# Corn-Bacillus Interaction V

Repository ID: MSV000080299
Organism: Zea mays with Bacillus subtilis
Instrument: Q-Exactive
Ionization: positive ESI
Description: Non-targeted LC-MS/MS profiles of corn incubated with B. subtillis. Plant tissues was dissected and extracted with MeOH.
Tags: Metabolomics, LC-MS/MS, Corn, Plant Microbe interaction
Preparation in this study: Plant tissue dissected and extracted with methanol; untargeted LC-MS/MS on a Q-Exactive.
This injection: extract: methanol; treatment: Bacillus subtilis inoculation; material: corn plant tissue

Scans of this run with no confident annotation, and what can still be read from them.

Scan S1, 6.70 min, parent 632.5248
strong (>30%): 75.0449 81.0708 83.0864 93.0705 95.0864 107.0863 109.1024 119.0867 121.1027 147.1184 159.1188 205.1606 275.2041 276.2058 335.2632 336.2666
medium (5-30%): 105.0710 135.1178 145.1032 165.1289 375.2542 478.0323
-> Composition C39H70NO5+; not identified further.

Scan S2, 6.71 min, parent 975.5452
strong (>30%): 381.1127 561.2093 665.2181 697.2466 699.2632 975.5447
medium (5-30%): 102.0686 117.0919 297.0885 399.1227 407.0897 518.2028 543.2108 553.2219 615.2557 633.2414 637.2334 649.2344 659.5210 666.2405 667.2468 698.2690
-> Low-mass fragments fit 117.0919 C6H13O2+.

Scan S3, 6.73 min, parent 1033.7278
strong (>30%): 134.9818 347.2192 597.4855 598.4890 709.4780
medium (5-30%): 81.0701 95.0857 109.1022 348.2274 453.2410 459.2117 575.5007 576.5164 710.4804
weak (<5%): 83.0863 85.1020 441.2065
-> Low-mass fragments fit 109.1022 C8H13+, 95.0857 C7H11+, 81.0701 C6H9+.

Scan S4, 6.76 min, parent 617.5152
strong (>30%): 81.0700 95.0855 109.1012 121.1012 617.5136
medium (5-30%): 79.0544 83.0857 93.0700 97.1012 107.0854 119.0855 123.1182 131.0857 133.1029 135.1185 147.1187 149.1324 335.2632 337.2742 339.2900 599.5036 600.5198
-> Tentative composition C39H69O5+.
Peak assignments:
  79.0544 C6H7+
  81.0700 C6H9+
  83.0857 C6H11+
  93.0700 C7H9+
  95.0855 C7H11+
  97.1012 C7H13+
  107.0854 C8H11+
  109.1012 C8H13+
  119.0855 C9H11+
  121.1012 C9H13+
  131.0857 C10H11+
  149.1324 C11H17+
  337.2742 C21H37O3+
  339.2900 C21H39O3+
  599.5036 C39H67O4+ loss of H2O
  617.5136 C39H69O5+ precursor

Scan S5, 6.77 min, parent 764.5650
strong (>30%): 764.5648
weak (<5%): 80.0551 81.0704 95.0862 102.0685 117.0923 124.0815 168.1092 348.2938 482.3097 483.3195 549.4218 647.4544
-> Likely the lipid HexCer 36:2;O3 (C42H79NO9, [M+Na]+). This scan alone may not settle the call.
Peak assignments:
  81.0704 C6H9+
  95.0862 C7H11+
  764.5648 C42H79NNaO9+ precursor

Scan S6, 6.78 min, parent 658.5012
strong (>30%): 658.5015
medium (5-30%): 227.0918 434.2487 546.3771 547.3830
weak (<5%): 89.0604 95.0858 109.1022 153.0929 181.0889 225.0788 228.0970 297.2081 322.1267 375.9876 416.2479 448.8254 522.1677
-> Low-mass fragments fit 95.0858 C7H11+, 89.0604 C4H9O2+.

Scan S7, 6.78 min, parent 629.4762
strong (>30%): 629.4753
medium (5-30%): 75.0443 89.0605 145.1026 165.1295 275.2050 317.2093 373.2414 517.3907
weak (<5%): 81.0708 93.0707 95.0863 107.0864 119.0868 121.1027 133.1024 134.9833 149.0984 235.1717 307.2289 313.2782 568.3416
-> Tentative composition C37H66NaO6+.
Peak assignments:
  75.0443 C3H7O2+
  81.0708 C6H9+
  93.0707 C7H9+
  95.0863 C7H11+
  107.0864 C8H11+
  307.2289 C19H31O3+
  517.3907 C32H53O5+
  629.4753 C37H66NaO6+ precursor

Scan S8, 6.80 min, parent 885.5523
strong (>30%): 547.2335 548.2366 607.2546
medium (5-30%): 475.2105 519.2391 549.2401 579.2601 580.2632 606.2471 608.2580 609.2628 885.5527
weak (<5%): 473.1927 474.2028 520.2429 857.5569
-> Ion C55H73N4O6+, likely [M+H]+ of C55H72N4O6; structure open. Likely class: Tetrapyrroles and derivatives.
Structure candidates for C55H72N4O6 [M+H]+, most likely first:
  0.30 C=CC1=C(C)C2=NC1=CC1=NC(=C(CC)C1=CO)C=c1[nH]c3c(c1C)C(=O)C(C(=O)OC)C=3C1=NC(=C2)C(C)C1CCC(=O)OCC=C(C)CCCC(C)CCCC(C)CCCC(C)C
  0.07 C=CC1=C(C)C2=NC1=CC1=NC(=CC3=NC4=C(C5=NC(=C2)C(C)C5CCC(=O)OCC=C(C)CCCC(C)CCCC(C)CCCC(C)C)C(O)(C(=O)OC)C(=O)C4=C3C)C(CC)=C1C
  0.04 C=CC1=C2C=C3N=C(C=c4[nH]c5c(c4C)C(=O)C(C(=O)OC)C=5C4=NC(=CC(=N2)C1=CO)C(C)C4CCC(=O)OCC=C(C)CCCC(C)CCCC(C)CCCC(C)C)C(CC)=C3C
  0.59 none of these
Peak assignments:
  519.2391 C32H31N4O3+
  547.2335 C33H31N4O4+
  579.2601 C34H35N4O5+
  606.2471 C35H34N4O6+•
  607.2546 C35H35N4O6+
  857.5569 C54H73N4O5+ loss of CO
  885.5527 C55H73N4O6+ precursor

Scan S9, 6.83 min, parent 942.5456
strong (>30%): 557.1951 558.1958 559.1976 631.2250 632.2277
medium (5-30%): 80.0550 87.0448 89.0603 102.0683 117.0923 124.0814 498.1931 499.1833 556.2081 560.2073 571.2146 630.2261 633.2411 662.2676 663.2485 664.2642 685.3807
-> Low-mass fragments fit 89.0603 C4H9O2+, 87.0448 C4H7O2+.

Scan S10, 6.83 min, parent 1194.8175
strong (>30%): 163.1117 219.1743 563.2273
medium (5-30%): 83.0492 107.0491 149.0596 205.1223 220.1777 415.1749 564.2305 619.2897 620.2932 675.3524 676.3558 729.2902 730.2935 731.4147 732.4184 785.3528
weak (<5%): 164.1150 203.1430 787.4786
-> Likely Antioxidant 1010, CC(C)(C)c1cc(CCC(=O)OCC(COC(=O)CCc2cc(C(C)(C)C)c(O)c(C(C)(C)C)c2)(COC(=O)CCc2cc(C(C)(C)C)c(O)c(C(C)(C)C)c2)COC(=O)CCc2cc(C(C)(C)C)c(O)c(C(C)(C)C)c2)cc(C(C)(C)C)c1O (C73H108O12, [M+NH4]+).
Structure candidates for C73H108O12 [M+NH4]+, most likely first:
  0.84 Antioxidant 1010, CC(C)(C)c1cc(CCC(=O)OCC(COC(=O)CCc2cc(C(C)(C)C)c(O)c(C(C)(C)C)c2)(COC(=O)CCc2cc(C(C)(C)C)c(O)c(C(C)(C)C)c2)COC(=O)CCc2cc(C(C)(C)C)c(O)c(C(C)(C)C)c2)cc(C(C)(C)C)c1O
  0.16 none of these
Peak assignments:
  83.0492 C5H7O+
  107.0491 C7H7O+ hydroxybenzyl
  149.0596 C9H9O2+
  163.1117 C11H15O+
  203.1430 C14H19O+
  205.1223 C13H17O2+
  219.1743 C15H23O+
  415.1749 C23H27O7+
  675.3524 C40H51O9+
  729.2902 C41H45O12+
  731.4147 C44H59O9+
  785.3528 C45H53O12+
  787.4786 C48H67O9+

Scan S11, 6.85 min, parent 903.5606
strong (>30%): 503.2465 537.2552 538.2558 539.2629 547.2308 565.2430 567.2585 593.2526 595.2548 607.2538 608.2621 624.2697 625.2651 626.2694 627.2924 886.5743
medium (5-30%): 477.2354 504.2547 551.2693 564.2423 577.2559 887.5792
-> Ion C55H75N4O7+, likely [M+H]+ of C55H74N4O7; structure open. Likely class: Tetrapyrroles and derivatives. This scan alone may not settle the call.
Structure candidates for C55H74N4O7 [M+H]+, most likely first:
  0.09 C=Cc1c(C)c2cc3nc(c4c5nc(cc6[nH]c(cc1[nH]2)c(C)c6CC)C(C)=C5C(=O)OC4(O)C(=O)OC)C(CCC(=O)OCC=C(C)CCCC(C)CCCC(C)CCCC(C)C)C3C
  0.05 CCC1=C(C)C2=NC1=CC1=C(C)C3=C(O)C(O)(C(=O)OC)C(=C4NC(=CC5=NC(=C2)C(C(C)=O)=C5C)C(C)C4CCC(=O)OCC=C(C)CCCC(C)CCCC(C)CCCC(C)C)C3=N1
  0.86 none of these
Peak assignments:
  503.2465 C32H31N4O2+
  504.2547 C34H34NO3+
  551.2693 C35H37NO5+•
  565.2430 C33H33N4O5+
  567.2585 C33H35N4O5+
  577.2559 C37H37O6+
  593.2526 C37H37O7+
  595.2548 C34H35N4O6+
  607.2538 C35H35N4O6+
  608.2621 C37H38NO7+
  624.2697 C36H38N3O7+
  625.2651 C35H37N4O7+
  627.2924 C36H41N3O7+•

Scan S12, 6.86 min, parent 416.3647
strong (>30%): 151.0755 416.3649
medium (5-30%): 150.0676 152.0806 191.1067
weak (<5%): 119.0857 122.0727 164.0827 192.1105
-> Ranked ion formulas (unconfirmed): C24H51NO2P+ (86% of fragment height).

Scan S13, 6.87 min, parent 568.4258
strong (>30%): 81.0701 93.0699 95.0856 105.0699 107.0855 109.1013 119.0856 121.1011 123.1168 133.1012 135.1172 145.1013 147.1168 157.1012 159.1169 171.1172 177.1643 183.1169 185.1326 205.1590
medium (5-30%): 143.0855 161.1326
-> Low-mass fragments fit 171.1172 C13H15+, 161.1326 C12H17+, 159.1169 C12H15+, 157.1012 C12H13+, 147.1168 C11H15+, 145.1013 C11H13+, 143.0855 C11H11+, 135.1172 C10H15+, 133.1012 C10H13+, 123.1168 C9H15+, 121.1011 C9H13+, 119.0856 C9H11+, 109.1013 C8H13+, 107.0855 C8H11+, 105.0699 C8H9+, 95.0856 C7H11+, 93.0699 C7H9+, 81.0701 C6H9+.

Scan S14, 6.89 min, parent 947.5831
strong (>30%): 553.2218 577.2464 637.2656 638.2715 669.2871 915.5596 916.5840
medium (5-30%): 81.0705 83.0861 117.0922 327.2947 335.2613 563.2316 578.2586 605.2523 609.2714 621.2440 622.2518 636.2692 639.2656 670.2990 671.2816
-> Mass differences fit CH4O to 915.5596. Low-mass fragments fit 83.0861 C6H11+, 81.0705 C6H9+.

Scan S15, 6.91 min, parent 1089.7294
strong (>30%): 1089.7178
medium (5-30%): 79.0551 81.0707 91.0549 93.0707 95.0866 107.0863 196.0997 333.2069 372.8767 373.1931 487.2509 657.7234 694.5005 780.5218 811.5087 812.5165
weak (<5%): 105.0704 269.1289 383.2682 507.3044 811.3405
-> Low-mass fragments fit 107.0863 C8H11+, 105.0704 C8H9+, 95.0866 C7H11+, 93.0707 C7H9+, 91.0549 C7H7+, 81.0707 C6H9+, 79.0551 C6H7+.

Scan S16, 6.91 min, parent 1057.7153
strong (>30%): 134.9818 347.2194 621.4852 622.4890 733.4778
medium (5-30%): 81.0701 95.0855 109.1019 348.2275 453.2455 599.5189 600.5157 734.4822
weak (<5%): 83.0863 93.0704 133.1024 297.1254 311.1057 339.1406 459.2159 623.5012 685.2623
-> Low-mass fragments fit 109.1019 C8H13+, 95.0855 C7H11+, 81.0701 C6H9+.

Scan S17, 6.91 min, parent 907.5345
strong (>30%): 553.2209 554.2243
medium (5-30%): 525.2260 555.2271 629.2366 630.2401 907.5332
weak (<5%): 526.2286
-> Tentative composition C55H72N4NaO6+.
Structure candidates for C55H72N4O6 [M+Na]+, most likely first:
  0.13 Pheophytin-b, C=Cc1c(C)c2cc3nc(c4c5[nH]c(cc6nc(cc1[nH]2)C(C=O)=C6CC)c(C)c5C(=O)C4C(=O)OC)C(CCC(=O)OCC=C(C)CCCC(C)CCCC(C)CCCC(C)C)C3C
  0.87 none of these

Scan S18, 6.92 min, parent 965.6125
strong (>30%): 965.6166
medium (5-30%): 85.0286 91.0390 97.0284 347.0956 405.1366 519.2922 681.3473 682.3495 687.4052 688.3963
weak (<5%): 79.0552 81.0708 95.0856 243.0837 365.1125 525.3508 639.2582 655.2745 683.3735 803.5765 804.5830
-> Tentative composition C51H91NaO13P+. This scan alone may not settle the call.
Peak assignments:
  79.0552 C6H7+
  81.0708 C6H9+
  85.0286 C4H5O2+
  91.0390 C3H7O3+
  95.0856 C7H11+
  97.0284 C5H5O2+
  243.0837 C9H16NaO6+
  639.2582 C29H45NaO12P+
  965.6166 C51H91NaO13P+ precursor

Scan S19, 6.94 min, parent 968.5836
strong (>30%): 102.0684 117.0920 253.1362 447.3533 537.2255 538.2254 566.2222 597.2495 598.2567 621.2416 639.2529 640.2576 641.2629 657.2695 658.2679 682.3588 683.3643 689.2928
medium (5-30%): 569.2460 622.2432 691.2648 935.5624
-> Low-mass fragments fit 117.0920 C6H13O2+.

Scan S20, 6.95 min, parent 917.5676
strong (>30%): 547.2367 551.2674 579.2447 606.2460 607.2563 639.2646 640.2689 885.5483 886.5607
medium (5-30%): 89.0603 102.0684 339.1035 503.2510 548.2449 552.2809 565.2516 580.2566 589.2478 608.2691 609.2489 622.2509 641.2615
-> Low-mass fragments fit 89.0603 C4H9O2+.

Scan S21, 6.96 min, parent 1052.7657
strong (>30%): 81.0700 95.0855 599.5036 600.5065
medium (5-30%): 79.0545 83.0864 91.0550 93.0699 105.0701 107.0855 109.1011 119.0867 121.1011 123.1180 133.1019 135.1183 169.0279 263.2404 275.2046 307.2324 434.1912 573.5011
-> Low-mass fragments fit 133.1019 C10H13+, 121.1011 C9H13+, 109.1011 C8H13+, 107.0855 C8H11+, 105.0701 C8H9+, 95.0855 C7H11+, 93.0699 C7H9+, 91.0550 C7H7+, 83.0864 C6H11+, 81.0700 C6H9+, 79.0545 C6H7+.

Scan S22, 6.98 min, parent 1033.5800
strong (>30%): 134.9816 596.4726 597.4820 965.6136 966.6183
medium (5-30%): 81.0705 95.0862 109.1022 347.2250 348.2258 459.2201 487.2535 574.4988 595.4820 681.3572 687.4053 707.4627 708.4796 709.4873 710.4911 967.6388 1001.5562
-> Low-mass fragments fit 109.1022 C8H13+, 95.0862 C7H11+, 81.0705 C6H9+.
